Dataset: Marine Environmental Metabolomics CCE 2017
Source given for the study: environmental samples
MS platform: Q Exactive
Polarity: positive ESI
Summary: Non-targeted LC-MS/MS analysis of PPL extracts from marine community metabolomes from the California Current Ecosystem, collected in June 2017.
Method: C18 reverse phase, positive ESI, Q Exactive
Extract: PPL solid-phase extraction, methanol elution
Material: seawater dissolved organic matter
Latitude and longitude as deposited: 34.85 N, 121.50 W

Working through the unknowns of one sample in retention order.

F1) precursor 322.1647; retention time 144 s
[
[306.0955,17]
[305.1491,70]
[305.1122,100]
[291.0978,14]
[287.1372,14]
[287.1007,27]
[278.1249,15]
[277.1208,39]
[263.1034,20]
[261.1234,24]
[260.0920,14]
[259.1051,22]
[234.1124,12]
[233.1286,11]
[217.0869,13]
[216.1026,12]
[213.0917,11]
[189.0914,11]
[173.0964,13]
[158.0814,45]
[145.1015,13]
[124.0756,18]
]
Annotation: Fragments with one fitting formula: 158.0814 C7H12NO3+, 124.0756 C7H10NO+. No formula scored well. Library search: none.

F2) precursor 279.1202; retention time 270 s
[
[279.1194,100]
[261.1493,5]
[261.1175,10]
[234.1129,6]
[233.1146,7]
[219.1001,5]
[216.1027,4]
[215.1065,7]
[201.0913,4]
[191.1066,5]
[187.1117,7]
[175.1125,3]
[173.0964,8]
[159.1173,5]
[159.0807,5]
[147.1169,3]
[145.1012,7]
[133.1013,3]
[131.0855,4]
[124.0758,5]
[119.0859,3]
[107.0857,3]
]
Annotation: Fragments with one fitting formula: 147.1169 C11H15+, 124.0758 C7H10NO+, 119.0859 C9H11+, 107.0857 C8H11+. No formula scored well. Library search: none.

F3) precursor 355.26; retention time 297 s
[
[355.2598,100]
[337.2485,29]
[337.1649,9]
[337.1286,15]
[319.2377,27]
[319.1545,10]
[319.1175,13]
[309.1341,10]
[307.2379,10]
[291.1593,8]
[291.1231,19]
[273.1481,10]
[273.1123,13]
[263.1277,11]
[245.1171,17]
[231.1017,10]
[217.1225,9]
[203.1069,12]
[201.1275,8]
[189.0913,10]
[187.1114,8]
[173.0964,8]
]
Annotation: No formula scored well. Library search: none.

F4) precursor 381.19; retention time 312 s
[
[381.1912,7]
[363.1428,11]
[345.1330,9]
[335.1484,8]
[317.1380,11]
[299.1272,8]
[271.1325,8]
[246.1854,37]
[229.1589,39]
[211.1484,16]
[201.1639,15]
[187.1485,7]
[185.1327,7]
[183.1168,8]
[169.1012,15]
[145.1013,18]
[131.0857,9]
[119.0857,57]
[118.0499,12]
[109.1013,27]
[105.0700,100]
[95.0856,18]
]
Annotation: Fragments with one fitting formula: 169.1012 C13H13+, 119.0857 C9H11+, 109.1013 C8H13+, 105.0700 C8H9+, 95.0856 C7H11+. No formula scored well. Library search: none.

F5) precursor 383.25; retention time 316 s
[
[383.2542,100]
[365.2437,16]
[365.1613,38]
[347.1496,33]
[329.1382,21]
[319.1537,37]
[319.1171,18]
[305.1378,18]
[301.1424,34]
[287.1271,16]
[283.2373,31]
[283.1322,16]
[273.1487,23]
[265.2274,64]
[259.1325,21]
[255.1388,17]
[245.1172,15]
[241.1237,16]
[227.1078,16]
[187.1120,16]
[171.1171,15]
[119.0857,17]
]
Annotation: Fragments with one fitting formula: 119.0857 C9H11+. No formula scored well. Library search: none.

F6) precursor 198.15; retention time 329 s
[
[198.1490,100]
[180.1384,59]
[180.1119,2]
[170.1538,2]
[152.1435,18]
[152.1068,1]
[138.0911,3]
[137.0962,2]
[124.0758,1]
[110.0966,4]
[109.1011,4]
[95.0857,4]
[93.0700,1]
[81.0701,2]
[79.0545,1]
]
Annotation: Fragments with one fitting formula: 152.1435 C10H18N+, 138.0911 C8H12NO+, 110.0966 C7H12N+, 109.1011 C8H13+, 95.0857 C7H11+. No formula scored well. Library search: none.

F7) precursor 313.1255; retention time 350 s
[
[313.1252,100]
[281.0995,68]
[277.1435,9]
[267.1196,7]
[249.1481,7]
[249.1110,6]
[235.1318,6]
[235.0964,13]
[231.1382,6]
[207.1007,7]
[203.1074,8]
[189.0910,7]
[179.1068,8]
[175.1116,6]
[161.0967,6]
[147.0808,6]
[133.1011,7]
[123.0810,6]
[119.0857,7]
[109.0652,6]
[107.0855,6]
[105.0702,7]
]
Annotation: Fragments with one fitting formula: 123.0810 C8H11O+, 119.0857 C9H11+, 109.0652 C7H9O+, 107.0855 C8H11+, 105.0702 C8H9+. No formula scored well. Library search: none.

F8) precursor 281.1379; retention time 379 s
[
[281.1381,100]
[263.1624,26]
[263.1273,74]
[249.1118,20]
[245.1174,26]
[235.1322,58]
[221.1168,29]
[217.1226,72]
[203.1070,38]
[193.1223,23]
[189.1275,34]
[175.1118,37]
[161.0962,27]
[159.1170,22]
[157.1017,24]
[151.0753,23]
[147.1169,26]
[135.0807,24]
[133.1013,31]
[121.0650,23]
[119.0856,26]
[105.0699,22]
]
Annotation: Fragments with one fitting formula: 147.1169 C11H15+, 135.0807 C9H11O+, 121.0650 C8H9O+, 119.0856 C9H11+, 105.0699 C8H9+. No formula scored well. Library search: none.

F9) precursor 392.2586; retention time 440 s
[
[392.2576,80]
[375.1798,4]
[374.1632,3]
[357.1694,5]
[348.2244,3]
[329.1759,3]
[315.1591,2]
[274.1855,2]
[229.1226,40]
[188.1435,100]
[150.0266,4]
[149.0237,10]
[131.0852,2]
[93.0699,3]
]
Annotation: No formula scored well. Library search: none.

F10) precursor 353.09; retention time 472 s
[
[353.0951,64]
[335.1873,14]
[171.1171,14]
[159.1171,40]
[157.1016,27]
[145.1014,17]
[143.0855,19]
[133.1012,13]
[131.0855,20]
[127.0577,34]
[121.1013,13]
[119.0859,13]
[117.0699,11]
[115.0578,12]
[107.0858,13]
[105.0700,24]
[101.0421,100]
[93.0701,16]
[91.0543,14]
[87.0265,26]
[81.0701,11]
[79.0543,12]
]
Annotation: Fragments with one fitting formula: 143.0855 C11H11+, 131.0855 C10H11+, 105.0700 C8H9+, 93.0701 C7H9+, 91.0543 C7H7+. No formula scored well. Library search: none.

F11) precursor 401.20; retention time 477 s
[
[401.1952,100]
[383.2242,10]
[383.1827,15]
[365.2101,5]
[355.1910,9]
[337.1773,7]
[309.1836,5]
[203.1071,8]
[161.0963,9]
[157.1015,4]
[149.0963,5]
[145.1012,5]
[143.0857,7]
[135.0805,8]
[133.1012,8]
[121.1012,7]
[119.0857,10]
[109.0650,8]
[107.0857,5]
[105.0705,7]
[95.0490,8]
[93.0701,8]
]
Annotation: Fragments with one fitting formula: 135.0805 C9H11O+, 119.0857 C9H11+, 109.0650 C7H9O+, 95.0490 C6H7O+, 93.0701 C7H9+. No formula scored well. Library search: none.

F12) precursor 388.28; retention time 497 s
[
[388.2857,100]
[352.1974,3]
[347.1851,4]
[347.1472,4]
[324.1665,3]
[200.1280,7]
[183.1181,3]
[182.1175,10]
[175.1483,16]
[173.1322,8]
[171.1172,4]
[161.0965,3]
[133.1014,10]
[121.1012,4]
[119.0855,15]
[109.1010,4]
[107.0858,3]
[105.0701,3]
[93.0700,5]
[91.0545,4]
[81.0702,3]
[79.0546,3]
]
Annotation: Fragments with one fitting formula: 173.1322 C13H17+, 121.1012 C9H13+, 119.0855 C9H11+, 93.0700 C7H9+, 91.0545 C7H7+. Possible markers: 91.0545 (benzyl or tropylium). No formula scored well. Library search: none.

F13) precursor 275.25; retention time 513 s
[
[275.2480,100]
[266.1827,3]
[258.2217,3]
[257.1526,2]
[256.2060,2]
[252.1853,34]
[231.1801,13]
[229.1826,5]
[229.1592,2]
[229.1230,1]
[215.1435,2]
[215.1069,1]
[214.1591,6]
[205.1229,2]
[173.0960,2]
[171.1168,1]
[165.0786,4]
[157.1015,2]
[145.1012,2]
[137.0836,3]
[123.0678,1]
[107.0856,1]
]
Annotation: No formula scored well. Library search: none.

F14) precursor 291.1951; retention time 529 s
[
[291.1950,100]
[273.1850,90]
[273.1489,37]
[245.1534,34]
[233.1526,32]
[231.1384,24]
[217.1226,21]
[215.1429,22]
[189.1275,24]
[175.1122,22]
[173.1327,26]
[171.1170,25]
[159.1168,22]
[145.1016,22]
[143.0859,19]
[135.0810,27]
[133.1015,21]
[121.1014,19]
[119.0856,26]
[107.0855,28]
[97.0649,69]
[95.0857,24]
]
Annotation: Fragments with one fitting formula: 173.1327 C13H17+, 135.0810 C9H11O+, 119.0856 C9H11+, 107.0855 C8H11+, 97.0649 C6H9O+. No formula scored well. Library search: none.

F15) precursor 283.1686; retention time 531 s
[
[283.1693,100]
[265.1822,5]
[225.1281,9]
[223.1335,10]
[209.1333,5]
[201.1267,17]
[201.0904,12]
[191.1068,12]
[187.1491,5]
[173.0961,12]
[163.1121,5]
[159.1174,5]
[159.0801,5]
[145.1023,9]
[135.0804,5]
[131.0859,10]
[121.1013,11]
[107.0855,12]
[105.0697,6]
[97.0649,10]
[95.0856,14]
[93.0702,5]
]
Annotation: Fragments with one fitting formula: 131.0859 C10H11+, 121.1013 C9H13+, 107.0855 C8H11+, 97.0649 C6H9O+, 95.0856 C7H11+. No formula scored well. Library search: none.
